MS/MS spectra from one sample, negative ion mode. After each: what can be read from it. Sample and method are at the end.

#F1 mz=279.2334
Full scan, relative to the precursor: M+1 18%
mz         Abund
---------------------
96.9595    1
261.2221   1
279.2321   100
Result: Best ion formula, uncertain: C18H31O2-. This scan alone may not settle the call. Confidence 0.90. Observed at 10.0 min. CE 35.
Assigned peaks: 261.2221 = C18H29O- (H2O lost); 279.2321 = C18H31O2- precursor

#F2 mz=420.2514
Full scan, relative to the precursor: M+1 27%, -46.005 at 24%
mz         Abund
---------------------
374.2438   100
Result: Best ion formula, uncertain: C22H34N3O5-. Confidence 0.54. Observed at 10.0 min. CE 35.
Assigned peaks: 374.2438 = C21H32N3O3- (CH2O2 lost)

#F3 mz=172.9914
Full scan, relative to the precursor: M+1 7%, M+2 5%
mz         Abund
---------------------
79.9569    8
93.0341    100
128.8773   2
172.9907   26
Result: Likely Phenylsulfate, O=S(=O)(O)Oc1ccccc1 or a close isomer (C6H6O4S, [M-H]-). Likely class: Organic sulfuric acids and derivatives. Confidence 0.70. Observed at 10.1 min. CE 35.
Candidates for C6H6O4S [M-H]-, with the chance of each: Phenylsulfate, O=S(=O)(O)Oc1ccccc1: 0.44; O-phenolsulfonic acid, O=S(=O)(O)c1ccccc1O: 0.03; none of these: 0.53
Assigned peaks: 93.0341 = C6H5O- (SO3 lost); 172.9907 = C6H5O4S- precursor

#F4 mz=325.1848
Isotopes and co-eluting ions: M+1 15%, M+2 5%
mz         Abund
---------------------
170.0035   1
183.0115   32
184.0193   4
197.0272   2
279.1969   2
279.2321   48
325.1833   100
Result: C18H29O3S-; most likely C18H30O3S as [M-H]-. No structure assigned. Observed at 10.0 min. CE 35.

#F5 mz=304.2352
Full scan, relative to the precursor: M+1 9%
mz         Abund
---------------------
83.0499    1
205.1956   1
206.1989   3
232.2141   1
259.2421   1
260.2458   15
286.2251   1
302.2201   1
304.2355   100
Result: Best ion formula, uncertain: C20H31O2-. What was isolated is the M+1 isotope of that ion. Observed at 10.1 min. CE 35.

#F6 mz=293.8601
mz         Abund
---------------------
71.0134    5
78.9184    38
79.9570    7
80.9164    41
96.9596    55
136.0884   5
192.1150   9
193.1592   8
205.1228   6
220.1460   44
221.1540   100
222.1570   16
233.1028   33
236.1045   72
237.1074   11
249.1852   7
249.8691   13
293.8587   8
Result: Best ion formula, uncertain: C7H4Br2NO2-. What was isolated is the M+2 isotope of that ion. The spectrum may be mixed. Observed at 10.0 min. CE 35.

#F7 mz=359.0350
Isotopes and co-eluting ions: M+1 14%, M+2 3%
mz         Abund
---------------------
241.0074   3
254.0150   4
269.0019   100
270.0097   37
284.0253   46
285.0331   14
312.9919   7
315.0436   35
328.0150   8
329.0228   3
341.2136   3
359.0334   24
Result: Tentative formulas, best first: C16H11N2O6S- (score 0.67, explains 90%). If right, neutral C16H12N2O6S, [M-H]-. If C16H11N2O6S-: main product ions: 315.0436 C15H11N2O4S-, 285.0331 C14H9N2O3S-. Precursor loses CO2 to 315.0436, C2H2O3 to 285.0331. Observed at 10.1 min. CE 35.

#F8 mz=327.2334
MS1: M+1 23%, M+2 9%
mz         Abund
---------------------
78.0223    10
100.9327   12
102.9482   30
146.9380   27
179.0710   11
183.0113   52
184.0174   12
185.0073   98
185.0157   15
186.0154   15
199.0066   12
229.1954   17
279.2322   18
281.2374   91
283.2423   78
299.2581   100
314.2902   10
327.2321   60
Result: Composition C22H31O2-; not identified further. This scan alone may not settle the call. Observed at 10.1 min. CE 35.

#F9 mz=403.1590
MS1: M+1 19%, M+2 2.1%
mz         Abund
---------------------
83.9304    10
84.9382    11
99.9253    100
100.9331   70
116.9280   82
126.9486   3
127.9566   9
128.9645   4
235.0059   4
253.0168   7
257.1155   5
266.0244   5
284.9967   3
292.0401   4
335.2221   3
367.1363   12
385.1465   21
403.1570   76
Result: Reads as iron adduct ion (FeC18H34NO3Cl-). Confidence 0.53. Observed at 10.1 min. CE 35.

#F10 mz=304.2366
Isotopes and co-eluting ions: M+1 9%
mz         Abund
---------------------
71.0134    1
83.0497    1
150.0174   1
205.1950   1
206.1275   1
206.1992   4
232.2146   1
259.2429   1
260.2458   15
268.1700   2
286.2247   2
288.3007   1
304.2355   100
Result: Composition C20H31O2-; not identified further. What was isolated is the M+1 isotope of that ion. Observed at 10.1 min. CE 35.

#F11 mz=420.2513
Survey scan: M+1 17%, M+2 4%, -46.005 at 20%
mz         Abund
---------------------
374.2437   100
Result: Composition C22H34N3O5-; not identified further. Likely class: Benzene and substituted derivatives. This scan alone may not settle the call. Confidence 0.96. Observed at 10.1 min. CE 35.
Assigned peaks: 374.2437 = C21H32N3O3- (CH2O2 lost)

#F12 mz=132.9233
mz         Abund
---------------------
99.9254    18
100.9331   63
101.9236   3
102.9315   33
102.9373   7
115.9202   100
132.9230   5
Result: Reads as inorganic or metal-containing ion. Confidence 0.80. Observed at 10.1 min. CE 35.

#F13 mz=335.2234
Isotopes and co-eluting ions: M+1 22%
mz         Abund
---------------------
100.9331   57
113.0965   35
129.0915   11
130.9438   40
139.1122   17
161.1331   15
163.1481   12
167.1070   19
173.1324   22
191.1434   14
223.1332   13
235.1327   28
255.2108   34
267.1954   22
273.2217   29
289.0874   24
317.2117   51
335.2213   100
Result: C20H31O4-; most likely C20H32O4 as [M-H]-. No structure assigned. Confidence 0.94. Observed at 10.1 min. CE 35.
Assigned peaks: 113.0965 = C7H13O-; 129.0915 = C7H13O2-; 139.1122 = C9H15O-; 161.1331 = C12H17-; 163.1481 = C12H19-; 167.1070 = C10H15O2-; 173.1324 = C13H17-; 191.1434 = C13H19O-; 223.1332 = C13H19O3-; 235.1327 = C14H19O3-; 255.2108 = C19H27- (CH4O4 lost); 267.1954 = C16H27O3- (C4H4O lost); 273.2217 = C19H29O- (CH2O3 lost); 317.2117 = C20H29O3- (H2O lost); 335.2213 = C20H31O4- precursor

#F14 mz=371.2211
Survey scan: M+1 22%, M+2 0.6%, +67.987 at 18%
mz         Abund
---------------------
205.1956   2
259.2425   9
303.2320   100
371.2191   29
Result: Likely the lipid FA 20:4 (C20H32O2, [M-H+HCOONa]-). Another ion of the same compound would help confirm this. Confidence 0.83. Observed at 10.1 min. CE 35.
Assigned peaks: 259.2425 = C19H31-; 303.2320 = C20H31O2- (CHNaO2 lost); 371.2191 = C21H32NaO4- precursor

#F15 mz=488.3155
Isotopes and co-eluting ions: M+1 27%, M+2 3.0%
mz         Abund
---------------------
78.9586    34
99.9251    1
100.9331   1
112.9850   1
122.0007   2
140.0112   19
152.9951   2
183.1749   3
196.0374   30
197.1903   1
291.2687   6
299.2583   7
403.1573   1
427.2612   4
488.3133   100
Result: A weak lead: LPE O-20:3, C25H48NO6P, [M-H]-. Confidence 0.56. Observed at 10.0 min. CE 35.
Assigned peaks: 78.9586 = O3P-; 122.0007 = C2H5NO3P-; 140.0112 = C2H7NO4P-; 152.9951 = C3H6O5P-; 183.1749 = C12H23O-; 196.0374 = C5H11NO5P-; 291.2687 = C20H35O-; 299.2583 = C18H35O3-; 427.2612 = C23H40O5P- (C2H7NO lost); 488.3133 = C25H47NO6P- precursor

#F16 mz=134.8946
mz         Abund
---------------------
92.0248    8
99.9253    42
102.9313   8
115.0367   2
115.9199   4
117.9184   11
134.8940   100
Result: Reads as inorganic or metal-containing ion. Confidence 0.80. The spectrum may be mixed. Observed at 10.1 min. CE 35.

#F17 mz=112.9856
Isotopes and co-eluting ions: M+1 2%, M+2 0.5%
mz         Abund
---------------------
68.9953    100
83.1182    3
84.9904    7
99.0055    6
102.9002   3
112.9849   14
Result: Likely Trifluoroacetic acid, O=C(O)C(F)(F)F (C2HF3O2, [M-H]-). Confidence 0.81. Observed at 10.1 min. CE 35.
Candidates for C2HF3O2 [M-H]-, with the chance of each: Trifluoroacetic acid, O=C(O)C(F)(F)F: 0.81; none of these: 0.19
Assigned peaks: 68.9953 = CF3- (CO2 lost); 84.9904 = CF3O- (CO lost); 112.9849 = C2F3O2- precursor

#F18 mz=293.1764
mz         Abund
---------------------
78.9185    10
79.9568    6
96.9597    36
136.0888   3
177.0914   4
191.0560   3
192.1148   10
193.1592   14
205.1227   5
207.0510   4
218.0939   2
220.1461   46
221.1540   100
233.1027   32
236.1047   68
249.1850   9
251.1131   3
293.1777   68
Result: Tentative formulas, best first: C17H25O4- (score 0.67, explains 64%). If C17H25O4-: fragment formulas: 249.1850 C16H25O2-, 221.1540 C14H21O2-, 205.1227 C13H17O2-, 193.1592 C13H21O-, 177.0914 C11H13O2-. The spectrum may be mixed. Observed at 10.0 min. CE 35.

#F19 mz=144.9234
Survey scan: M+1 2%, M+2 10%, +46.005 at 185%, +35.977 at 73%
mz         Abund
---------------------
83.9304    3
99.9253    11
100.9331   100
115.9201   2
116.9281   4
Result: Reads as inorganic or metal-containing ion. Confidence 0.80. Observed at 10.1 min. CE 35.

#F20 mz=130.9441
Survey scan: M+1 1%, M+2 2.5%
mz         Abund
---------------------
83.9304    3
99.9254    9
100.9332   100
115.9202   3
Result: Reads as inorganic or metal-containing ion. Confidence 0.80. Observed at 10.1 min. CE 35.

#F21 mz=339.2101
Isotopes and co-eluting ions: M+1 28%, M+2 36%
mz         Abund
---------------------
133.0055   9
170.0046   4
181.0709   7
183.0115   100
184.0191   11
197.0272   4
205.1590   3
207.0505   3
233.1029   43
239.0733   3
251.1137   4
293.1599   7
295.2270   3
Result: Composition C20H32ClO2-; not identified further. Another ion of the same compound would help confirm this. Observed at 10.0 min. CE 35.

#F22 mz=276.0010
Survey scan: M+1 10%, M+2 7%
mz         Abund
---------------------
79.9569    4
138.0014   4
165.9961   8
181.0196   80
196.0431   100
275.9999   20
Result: [M-H]- of C9H11NO5S2; a weak lead is 3-(methylthio)acetaminophen sulfate, CSc1cc(NC(C)=O)ccc1OS(=O)(=O)O or something close to it. Likely class: Organic sulfuric acids and derivatives. Confidence 0.53. Observed at 10.0 min. CE 35.
Candidates for C9H11NO5S2 [M-H]-, with the chance of each: 3-(methylthio)acetaminophen sulfate, CSc1cc(NC(C)=O)ccc1OS(=O)(=O)O: 0.40; none of these: 0.60
Assigned peaks: 138.0014 = C6H4NOS-; 165.9961 = C7H4NO2S-; 181.0196 = C8H7NO2S-•; 196.0431 = C9H10NO2S- (SO3 lost); 275.9999 = C9H10NO5S2- precursor

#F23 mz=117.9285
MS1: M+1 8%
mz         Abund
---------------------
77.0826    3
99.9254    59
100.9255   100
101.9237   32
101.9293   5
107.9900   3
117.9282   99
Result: Reads as inorganic or metal-containing ion. This scan alone may not settle the call. Confidence 0.78. Observed at 10.1 min. CE 35.

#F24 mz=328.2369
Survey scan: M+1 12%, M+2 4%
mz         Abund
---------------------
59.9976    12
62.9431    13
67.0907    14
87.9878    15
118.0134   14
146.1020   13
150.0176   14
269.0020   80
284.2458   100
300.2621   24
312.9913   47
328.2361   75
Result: Composition C22H31O2-; not identified further. What was isolated is the M+1 isotope of that ion. Observed at 10.0 min. CE 35.

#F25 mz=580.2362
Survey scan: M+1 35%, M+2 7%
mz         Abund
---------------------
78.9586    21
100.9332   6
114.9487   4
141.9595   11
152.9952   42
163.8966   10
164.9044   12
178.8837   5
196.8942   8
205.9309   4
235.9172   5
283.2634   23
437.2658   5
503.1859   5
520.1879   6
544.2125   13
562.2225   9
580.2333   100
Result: Precursor loses H2O to 562.2225, 2 H2O to 544.2125. Observed at 10.0 min. CE 35.

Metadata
Species: Homo sapiens
Mass spectrometer: Thermo Fusion Tribrid Orbitrap
Study design: The study examines how faecal microbiota transplantation combined with an anti-inflammatory diet changes the mucosal metabolome in ulcerative colitis. Recto-sigmoidal biopsies were taken from non-IBD controls and from patients before and after 7 weekly FMT-AID sessions.
Run details: treatment: none (non-IBD control); material: colon biopsy; clinical group: non-IBD control; factor: Control; sample source: Biopsy
Project: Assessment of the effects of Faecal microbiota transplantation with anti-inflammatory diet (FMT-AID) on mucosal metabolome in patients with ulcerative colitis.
